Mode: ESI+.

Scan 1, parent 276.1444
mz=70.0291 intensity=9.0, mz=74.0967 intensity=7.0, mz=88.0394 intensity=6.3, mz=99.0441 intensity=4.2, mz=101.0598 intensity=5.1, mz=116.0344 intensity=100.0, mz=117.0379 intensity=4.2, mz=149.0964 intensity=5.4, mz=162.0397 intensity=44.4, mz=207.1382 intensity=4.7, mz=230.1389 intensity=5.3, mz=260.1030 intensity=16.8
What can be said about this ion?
C12H22NO6+; most likely C12H21NO6 as [M+H]+. No structure assigned. Estimated probability 0.85. It comes off at 100 s.
Assigned peaks: 230.1389 = C11H20NO4+ loss of CH2O2 | 162.0397 = C5H8NO5+ loss of C7H14O | 149.0964 = C10H13O+ loss of C2H9NO5 | 116.0344 = C4H6NO3+ loss of C8H16O3 | 101.0598 = C5H9O2+ loss of C7H13NO4 | 99.0441 = C5H7O2+ loss of C7H15NO4 | 88.0394 = C3H6NO2+ loss of C9H16O4 | 74.0967 = C4H12N+ | 70.0291 = C3H4NO+

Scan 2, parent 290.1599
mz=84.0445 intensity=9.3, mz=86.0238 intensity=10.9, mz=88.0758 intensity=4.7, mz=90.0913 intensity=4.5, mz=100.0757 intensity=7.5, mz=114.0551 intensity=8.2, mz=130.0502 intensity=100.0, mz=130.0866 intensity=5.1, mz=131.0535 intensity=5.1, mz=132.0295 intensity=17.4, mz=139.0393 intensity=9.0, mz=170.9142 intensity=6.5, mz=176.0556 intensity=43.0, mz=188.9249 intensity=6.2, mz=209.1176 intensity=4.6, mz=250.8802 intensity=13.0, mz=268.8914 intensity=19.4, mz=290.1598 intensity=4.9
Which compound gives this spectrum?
Tentative composition C13H24NO6+. Estimated probability 0.56. It comes off at 100 s.
Assigned peaks: 290.1598 = C13H24NO6+ precursor | 209.1176 = C12H17O3+ loss of CH7NO3 | 176.0556 = C6H10NO5+ loss of C7H14O | 139.0393 = C7H7O3+ loss of C6H17NO3 | 132.0295 = C4H6NO4+ loss of C9H18O2 | 130.0866 = C6H12NO2+ loss of C7H12O4 | 130.0502 = C5H8NO3+ loss of C8H16O3 | 114.0551 = C5H8NO2+ loss of C8H16O4 | 100.0757 = C5H10NO+ loss of C8H14O5 | 90.0913 = C4H12NO+ | 88.0758 = C4H10NO+ | 86.0238 = C3H4NO2+ | 84.0445 = C4H6NO+

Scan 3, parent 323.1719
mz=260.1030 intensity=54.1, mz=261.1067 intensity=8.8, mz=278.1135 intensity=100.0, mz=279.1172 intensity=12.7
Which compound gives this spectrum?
Tentative composition C15H23N4O4+. This scan alone may not settle the call. Estimated probability 0.73. It comes off at 101 s.
Assigned peaks: 278.1135 = C13H16N3O4+ loss of C2H7N | 260.1030 = C13H14N3O3+ loss of C2H9NO

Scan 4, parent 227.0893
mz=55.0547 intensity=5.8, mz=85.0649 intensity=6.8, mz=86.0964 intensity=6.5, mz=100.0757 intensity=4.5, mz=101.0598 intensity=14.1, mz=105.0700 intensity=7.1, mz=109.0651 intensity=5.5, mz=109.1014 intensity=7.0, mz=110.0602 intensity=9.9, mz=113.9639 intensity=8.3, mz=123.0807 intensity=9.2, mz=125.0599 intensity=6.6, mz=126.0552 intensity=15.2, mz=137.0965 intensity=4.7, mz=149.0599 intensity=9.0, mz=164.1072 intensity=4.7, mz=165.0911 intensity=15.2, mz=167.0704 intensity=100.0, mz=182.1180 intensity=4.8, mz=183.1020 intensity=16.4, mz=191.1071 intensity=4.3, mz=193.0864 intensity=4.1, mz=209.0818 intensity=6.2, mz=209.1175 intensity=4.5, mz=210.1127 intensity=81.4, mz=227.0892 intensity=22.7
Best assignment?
The ion is C9H16NaO5+. Another ion of the same compound would help confirm this. It comes off at 103 s.

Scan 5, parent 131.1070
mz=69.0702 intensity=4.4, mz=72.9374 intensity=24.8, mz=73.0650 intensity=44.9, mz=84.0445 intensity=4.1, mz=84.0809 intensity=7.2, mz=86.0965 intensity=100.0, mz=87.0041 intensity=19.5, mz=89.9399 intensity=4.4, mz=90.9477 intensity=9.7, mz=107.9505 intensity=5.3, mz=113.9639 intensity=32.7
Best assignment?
By mass alone: 86.0965 C5H12N+, 84.0809 C5H10N+, 73.0650 C4H9O+. Often a marker: 86.0965 (leucine or isoleucine immonium); isomers are possible. It comes off at 103 s.

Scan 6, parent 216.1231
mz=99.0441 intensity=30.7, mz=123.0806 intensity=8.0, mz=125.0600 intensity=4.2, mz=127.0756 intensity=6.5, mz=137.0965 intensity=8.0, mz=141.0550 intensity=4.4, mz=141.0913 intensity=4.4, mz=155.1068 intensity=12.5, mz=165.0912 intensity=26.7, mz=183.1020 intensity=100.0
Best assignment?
The ion is C10H18NO4+. It comes off at 104 s.

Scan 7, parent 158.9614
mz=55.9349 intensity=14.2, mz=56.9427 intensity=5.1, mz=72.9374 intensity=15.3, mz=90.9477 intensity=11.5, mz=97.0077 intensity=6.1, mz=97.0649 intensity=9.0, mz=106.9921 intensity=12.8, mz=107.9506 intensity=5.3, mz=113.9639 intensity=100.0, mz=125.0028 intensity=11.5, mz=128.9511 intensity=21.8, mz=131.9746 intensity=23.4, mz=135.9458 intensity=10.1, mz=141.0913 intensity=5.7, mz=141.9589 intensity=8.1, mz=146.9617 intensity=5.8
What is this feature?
Reads as inorganic or metal-containing ion. Estimated probability 0.80. It comes off at 104 s.

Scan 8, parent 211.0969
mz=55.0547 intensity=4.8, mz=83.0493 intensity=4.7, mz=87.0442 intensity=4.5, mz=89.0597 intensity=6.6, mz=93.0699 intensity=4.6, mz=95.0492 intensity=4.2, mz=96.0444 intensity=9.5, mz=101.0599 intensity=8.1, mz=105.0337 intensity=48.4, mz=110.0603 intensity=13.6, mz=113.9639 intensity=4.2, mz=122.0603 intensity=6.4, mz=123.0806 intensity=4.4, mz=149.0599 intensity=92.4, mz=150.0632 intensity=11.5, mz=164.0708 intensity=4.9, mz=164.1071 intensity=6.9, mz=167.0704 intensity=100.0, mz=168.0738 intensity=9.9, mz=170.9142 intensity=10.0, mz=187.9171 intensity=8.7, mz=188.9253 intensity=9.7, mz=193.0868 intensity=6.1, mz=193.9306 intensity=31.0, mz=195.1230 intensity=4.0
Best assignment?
C11H15O4+; most likely C11H14O4 as [M+H]+. No structure assigned. Estimated probability 0.75. It comes off at 104 s.
Assigned peaks: 193.0868 = C11H13O3+ loss of H2O | 167.0704 = C9H11O3+ loss of C2H4O | 149.0599 = C9H9O2+ loss of C2H6O2 | 123.0806 = C8H11O+ loss of C3H4O3 | 105.0337 = C7H5O+ loss of C4H10O3 | 101.0599 = C5H9O2+ loss of C6H6O2 | 95.0492 = C6H7O+ loss of C5H8O3 | 93.0699 = C7H9+ loss of C4H6O4 | 89.0597 = C4H9O2+ loss of C7H6O2 | 87.0442 = C4H7O2+ loss of C7H8O2 | 83.0493 = C5H7O+ loss of C6H8O3 | 55.0547 = C4H7+ loss of C7H8O4

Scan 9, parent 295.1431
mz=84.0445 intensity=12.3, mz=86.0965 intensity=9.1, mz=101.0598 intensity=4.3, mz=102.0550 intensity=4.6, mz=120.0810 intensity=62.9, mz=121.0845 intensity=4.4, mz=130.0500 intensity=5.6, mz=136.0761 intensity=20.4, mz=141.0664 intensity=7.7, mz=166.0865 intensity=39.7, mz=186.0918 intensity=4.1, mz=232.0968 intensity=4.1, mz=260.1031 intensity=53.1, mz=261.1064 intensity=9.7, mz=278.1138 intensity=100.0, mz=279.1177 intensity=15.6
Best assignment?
By mass alone: 141.0664 C6H9N2O2+, 136.0761 C8H10NO+, 130.0500 C5H8NO3+, 120.0810 C8H10N+, 86.0965 C5H12N+, 84.0445 C4H6NO+. Often a marker: 136.0761 (tyrosine immonium), 120.0810 (phenylalanine immonium); isomers are possible. It comes off at 104 s.

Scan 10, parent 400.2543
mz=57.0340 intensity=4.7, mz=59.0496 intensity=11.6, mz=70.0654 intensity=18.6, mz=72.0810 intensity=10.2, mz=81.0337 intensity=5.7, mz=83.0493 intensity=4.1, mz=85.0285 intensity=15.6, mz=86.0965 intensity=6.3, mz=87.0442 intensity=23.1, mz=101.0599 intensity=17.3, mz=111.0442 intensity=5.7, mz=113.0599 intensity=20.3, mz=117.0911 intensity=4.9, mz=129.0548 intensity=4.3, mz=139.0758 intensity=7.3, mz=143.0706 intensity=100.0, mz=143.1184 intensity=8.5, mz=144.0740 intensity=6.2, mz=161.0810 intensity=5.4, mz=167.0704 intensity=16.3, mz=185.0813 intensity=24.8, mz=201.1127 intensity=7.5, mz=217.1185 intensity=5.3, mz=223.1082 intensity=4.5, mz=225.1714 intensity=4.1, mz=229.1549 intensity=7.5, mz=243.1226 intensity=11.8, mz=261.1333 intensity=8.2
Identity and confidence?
Tentative composition C17H38NO9+. Estimated probability 0.68. It comes off at 105 s.
Assigned peaks: 201.1127 = C10H17O4+ loss of C7H21NO5 | 185.0813 = C9H13O4+ | 167.0704 = C9H11O3+ | 161.0810 = C7H13O4+ | 143.0706 = C7H11O3+ | 139.0758 = C8H11O2+ | 129.0548 = C6H9O3+ | 117.0911 = C6H13O2+ | 113.0599 = C6H9O2+ | 111.0442 = C6H7O2+ | 101.0599 = C5H9O2+ | 87.0442 = C4H7O2+ | 85.0285 = C4H5O2+ | 83.0493 = C5H7O+ | 81.0337 = C5H5O+ | 59.0496 = C3H7O+ | 57.0340 = C3H5O+

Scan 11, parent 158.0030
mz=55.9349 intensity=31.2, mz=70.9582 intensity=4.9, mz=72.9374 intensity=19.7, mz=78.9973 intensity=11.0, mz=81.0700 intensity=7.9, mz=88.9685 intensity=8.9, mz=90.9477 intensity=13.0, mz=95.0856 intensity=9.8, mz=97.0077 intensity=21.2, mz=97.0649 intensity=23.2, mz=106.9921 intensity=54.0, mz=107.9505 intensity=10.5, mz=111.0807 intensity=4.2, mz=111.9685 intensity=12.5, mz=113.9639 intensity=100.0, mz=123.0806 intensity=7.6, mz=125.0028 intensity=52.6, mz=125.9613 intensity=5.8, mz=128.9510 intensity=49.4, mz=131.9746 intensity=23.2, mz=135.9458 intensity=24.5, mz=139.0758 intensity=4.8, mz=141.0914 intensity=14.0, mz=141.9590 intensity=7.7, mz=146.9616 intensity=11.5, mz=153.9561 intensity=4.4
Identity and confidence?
Likely iron adduct ion: FeC5H10O2+. Estimated probability 0.97. It comes off at 105 s.

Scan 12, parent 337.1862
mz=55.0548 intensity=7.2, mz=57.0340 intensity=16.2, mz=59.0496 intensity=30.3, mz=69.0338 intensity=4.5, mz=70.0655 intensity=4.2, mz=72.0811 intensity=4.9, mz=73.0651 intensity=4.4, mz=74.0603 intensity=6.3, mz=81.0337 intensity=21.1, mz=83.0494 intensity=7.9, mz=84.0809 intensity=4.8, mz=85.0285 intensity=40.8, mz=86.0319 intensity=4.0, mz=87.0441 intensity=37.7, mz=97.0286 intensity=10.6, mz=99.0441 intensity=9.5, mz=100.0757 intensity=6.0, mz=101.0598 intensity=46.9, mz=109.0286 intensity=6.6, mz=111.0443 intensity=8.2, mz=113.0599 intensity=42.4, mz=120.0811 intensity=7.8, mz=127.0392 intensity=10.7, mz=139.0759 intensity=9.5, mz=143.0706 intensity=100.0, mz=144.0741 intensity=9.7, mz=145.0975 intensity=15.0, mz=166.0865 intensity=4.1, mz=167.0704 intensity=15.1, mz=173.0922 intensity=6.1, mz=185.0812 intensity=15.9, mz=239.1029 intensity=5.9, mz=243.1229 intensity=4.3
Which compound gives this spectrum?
Formula candidates: C15H29O8+, score 0.72. If right, neutral C15H28O8, [M+H]+. Assuming C15H29O8+: fragments: 243.1229 C12H19O5+, 185.0812 C9H13O4+, 167.0704 C9H11O3+, 143.0706 C7H11O3+, 139.0759 C8H11O2+, 127.0392 C6H7O3+, 113.0599 C6H9O2+, 111.0443 C6H7O2+, 109.0286 C6H5O2+, 101.0598 C5H9O2+, 99.0441 C5H7O2+, 97.0286 C5H5O2+, 87.0441 C4H7O2+, 85.0285 C4H5O2+, 83.0494 C5H7O+, 81.0337 C5H5O+, 73.0651 C4H9O+, 69.0338 C4H5O+, 59.0496 C3H7O+, 57.0340 C3H5O+, 55.0548 C4H7+. It comes off at 106 s.

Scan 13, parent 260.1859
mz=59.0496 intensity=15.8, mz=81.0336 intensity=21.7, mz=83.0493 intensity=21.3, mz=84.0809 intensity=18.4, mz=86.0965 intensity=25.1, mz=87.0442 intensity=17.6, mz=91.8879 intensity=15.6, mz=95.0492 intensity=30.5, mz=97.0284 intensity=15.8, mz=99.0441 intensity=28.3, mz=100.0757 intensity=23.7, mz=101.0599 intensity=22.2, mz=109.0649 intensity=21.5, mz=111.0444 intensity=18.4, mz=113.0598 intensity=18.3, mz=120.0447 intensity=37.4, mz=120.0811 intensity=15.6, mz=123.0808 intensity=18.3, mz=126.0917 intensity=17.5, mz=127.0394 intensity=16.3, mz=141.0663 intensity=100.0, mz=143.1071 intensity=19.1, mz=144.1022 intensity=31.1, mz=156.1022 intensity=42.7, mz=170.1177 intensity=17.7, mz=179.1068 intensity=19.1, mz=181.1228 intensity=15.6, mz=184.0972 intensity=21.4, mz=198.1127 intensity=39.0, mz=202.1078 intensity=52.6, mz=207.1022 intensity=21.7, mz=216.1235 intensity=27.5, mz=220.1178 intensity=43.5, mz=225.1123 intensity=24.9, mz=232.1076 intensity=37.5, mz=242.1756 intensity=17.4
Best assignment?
Tentative composition C13H26NO4+. Estimated probability 0.57. It comes off at 106 s.
Assigned peaks: 242.1756 = C13H24NO3+ loss of H2O | 216.1235 = C10H18NO4+ loss of C3H8 | 202.1078 = C9H16NO4+ loss of C4H10 | 198.1127 = C10H16NO3+ loss of C3H10O | 181.1228 = C11H17O2+ loss of C2H9NO2 | 179.1068 = C11H15O2+ loss of C2H11NO2 | 170.1177 = C9H16NO2+ loss of C4H10O2 | 156.1022 = C8H14NO2+ loss of C5H12O2 | 144.1022 = C7H14NO2+ loss of C6H12O2 | 143.1071 = C8H15O2+ loss of C5H11NO2 | 127.0394 = C6H7O3+ loss of C7H19NO | 126.0917 = C7H12NO+ loss of C6H14O3 | 123.0808 = C8H11O+ loss of C5H15NO3 | 120.0811 = C8H10N+ loss of C5H16O4 | 120.0447 = C7H6NO+ loss of C6H20O3 | 113.0598 = C6H9O2+ loss of C7H17NO2 | 111.0444 = C6H7O2+ loss of C7H19NO2 | 109.0649 = C7H9O+ loss of C6H17NO3 | 101.0599 = C5H9O2+ loss of C8H17NO2 | 100.0757 = C5H10NO+ loss of C8H16O3 | 99.0441 = C5H7O2+ loss of C8H19NO2 | 97.0284 = C5H5O2+ loss of C8H21NO2 | 95.0492 = C6H7O+ loss of C7H19NO3 | 87.0442 = C4H7O2+ loss of C9H19NO2 | 86.0965 = C5H12N+ loss of C8H14O4 | 84.0809 = C5H10N+ loss of C8H16O4 | 83.0493 = C5H7O+ loss of C8H19NO3 | 81.0336 = C5H5O+ loss of C8H21NO3 | 59.0496 = C3H7O+

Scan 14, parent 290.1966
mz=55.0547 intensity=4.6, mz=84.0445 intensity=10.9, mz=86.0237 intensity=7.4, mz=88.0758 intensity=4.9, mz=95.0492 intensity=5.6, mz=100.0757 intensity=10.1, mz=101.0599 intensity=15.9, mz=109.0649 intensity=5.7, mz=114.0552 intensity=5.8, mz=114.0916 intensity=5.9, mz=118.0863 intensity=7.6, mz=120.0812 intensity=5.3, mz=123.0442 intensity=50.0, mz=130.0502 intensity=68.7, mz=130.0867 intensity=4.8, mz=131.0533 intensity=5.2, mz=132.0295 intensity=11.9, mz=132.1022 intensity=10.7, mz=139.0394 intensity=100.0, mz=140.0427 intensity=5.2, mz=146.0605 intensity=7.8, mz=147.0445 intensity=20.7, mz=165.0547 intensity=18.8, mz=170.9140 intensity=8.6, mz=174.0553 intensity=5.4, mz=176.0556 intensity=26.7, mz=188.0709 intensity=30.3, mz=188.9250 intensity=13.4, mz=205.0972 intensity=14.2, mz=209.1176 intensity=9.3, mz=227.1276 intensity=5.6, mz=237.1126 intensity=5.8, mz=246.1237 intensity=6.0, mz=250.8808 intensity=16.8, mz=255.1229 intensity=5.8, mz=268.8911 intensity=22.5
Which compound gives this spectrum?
Tentatively the lipid CAR 7:0;O (C14H27NO5, [M+H]+). This scan alone may not settle the call. Estimated probability 0.59. It comes off at 107 s.
Assigned peaks: 227.1276 = C12H19O4+ loss of C2H9NO | 209.1176 = C12H17O3+ loss of C2H11NO2 | 176.0556 = C6H10NO5+ loss of C8H18 | 147.0445 = C9H7O2+ loss of C5H21NO3 | 146.0605 = C9H8NO+ loss of C5H20O4 | 139.0394 = C7H7O3+ loss of C7H21NO2 | 132.1022 = C6H14NO2+ loss of C8H14O3 | 132.0295 = C4H6NO4+ loss of C10H22O | 130.0867 = C6H12NO2+ loss of C8H16O3 | 130.0502 = C5H8NO3+ loss of C9H20O2 | 123.0442 = C7H7O2+ loss of C7H21NO3 | 120.0812 = C8H10N+ loss of C6H18O5 | 118.0863 = C5H12NO2+ loss of C9H16O3 | 114.0916 = C6H12NO+ loss of C8H16O4 | 114.0552 = C5H8NO2+ loss of C9H20O3 | 109.0649 = C7H9O+ loss of C7H19NO4 | 101.0599 = C5H9O2+ loss of C9H19NO3 | 100.0757 = C5H10NO+ loss of C9H18O4 | 95.0492 = C6H7O+ loss of C8H21NO4 | 88.0758 = C4H10NO+ | 86.0237 = C3H4NO2+ | 84.0445 = C4H6NO+ | 55.0547 = C4H7+

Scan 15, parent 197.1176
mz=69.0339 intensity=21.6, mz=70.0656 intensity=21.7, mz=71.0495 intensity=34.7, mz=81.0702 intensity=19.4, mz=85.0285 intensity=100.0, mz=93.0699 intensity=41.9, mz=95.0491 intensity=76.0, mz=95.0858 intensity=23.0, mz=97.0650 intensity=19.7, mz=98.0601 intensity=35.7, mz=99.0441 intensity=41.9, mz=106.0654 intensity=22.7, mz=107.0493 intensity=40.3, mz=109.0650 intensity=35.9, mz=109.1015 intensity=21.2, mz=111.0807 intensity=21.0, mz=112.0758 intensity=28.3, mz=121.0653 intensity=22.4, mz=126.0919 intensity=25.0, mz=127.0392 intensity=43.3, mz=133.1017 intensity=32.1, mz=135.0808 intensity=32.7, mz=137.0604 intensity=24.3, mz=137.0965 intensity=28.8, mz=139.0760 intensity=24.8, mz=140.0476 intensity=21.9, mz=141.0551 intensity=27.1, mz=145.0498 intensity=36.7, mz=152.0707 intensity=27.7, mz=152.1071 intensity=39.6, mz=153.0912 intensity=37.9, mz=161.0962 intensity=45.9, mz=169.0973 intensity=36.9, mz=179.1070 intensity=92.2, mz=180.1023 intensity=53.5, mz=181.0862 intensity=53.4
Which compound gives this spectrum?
Mass differences fit H2O to 179.1070, 2 H2O to 161.0962, C2H4O2 to 137.0965, CH2O2 + H2O to 133.1017. By mass alone: 169.0973 C8H13N2O2+, 153.0912 C9H13O2+, 152.1071 C9H14NO+, 152.0707 C8H10NO2+, 141.0551 C7H9O3+, 139.0760 C8H11O2+, 137.0965 C9H13O+, 137.0604 C8H9O2+, 135.0808 C9H11O+, 133.1017 C10H13+, 127.0392 C6H7O3+, 126.0919 C7H12NO+, 121.0653 C8H9O+, 111.0807 C7H11O+, 109.1015 C8H13+, 109.0650 C7H9O+, 107.0493 C7H7O+, 99.0441 C5H7O2+, 97.0650 C6H9O+, 95.0858 C7H11+, 95.0491 C6H7O+, 93.0699 C7H9+, 85.0285 C4H5O2+, 81.0702 C6H9+, 71.0495 C4H7O+, 69.0339 C4H5O+. It comes off at 107 s.

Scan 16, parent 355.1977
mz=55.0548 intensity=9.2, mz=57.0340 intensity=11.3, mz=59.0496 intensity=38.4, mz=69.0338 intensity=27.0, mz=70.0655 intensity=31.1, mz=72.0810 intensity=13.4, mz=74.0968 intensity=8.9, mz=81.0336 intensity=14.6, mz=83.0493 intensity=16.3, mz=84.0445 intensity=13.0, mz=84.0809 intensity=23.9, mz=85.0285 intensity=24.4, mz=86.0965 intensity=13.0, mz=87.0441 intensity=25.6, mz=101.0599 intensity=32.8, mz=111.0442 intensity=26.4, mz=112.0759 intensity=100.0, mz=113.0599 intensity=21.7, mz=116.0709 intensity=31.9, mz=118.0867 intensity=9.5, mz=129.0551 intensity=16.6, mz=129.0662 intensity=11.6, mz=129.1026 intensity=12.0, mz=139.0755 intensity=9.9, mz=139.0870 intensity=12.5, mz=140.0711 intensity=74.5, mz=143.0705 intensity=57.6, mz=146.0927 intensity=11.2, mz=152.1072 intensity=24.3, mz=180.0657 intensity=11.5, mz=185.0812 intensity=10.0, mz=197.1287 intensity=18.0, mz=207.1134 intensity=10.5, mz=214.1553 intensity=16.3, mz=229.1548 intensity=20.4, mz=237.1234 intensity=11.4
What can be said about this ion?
Tentative composition C16H27N4O5+. Estimated probability 0.59. It comes off at 107 s.
Assigned peaks: 237.1234 = C12H17N2O3+ loss of C4H10N2O2 | 229.1548 = C11H21N2O3+ loss of C5H6N2O2 | 214.1553 = C10H20N3O2+ loss of C6H7NO3 | 207.1134 = C11H15N2O2+ loss of C5H12N2O3 | 197.1287 = C10H17N2O2+ loss of C6H10N2O3 | 185.0812 = C9H13O4+ loss of C7H14N4O | 180.0657 = C9H10NO3+ loss of C7H17N3O2 | 152.1072 = C9H14NO+ | 146.0927 = C5H12N3O2+ | 143.0705 = C7H11O3+ | 140.0711 = C7H10NO2+ | 139.0870 = C7H11N2O+ | 139.0755 = C8H11O2+ | 129.1026 = C6H13N2O+ | 129.0662 = C5H9N2O2+ | 129.0551 = C6H9O3+ | 118.0867 = C5H12NO2+ | 116.0709 = C5H10NO2+ | 113.0599 = C6H9O2+ | 112.0759 = C6H10NO+ | 111.0442 = C6H7O2+ | 101.0599 = C5H9O2+ | 87.0441 = C4H7O2+ | 86.0965 = C5H12N+ | 85.0285 = C4H5O2+ | 84.0809 = C5H10N+ | 84.0445 = C4H6NO+ | 83.0493 = C5H7O+ | 81.0336 = C5H5O+ | 74.0968 = C4H12N+ | 72.0810 = C4H10N+ | 70.0655 = C4H8N+ | 69.0338 = C4H5O+ | 59.0496 = C3H7O+ | 57.0340 = C3H5O+ | 55.0548 = C4H7+

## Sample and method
Source: Homo sapiens
Acquired on: Q Exactive
Study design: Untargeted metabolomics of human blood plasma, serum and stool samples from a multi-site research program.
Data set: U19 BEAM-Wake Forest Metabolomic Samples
Keywords: Serum, Plasma, Fecal
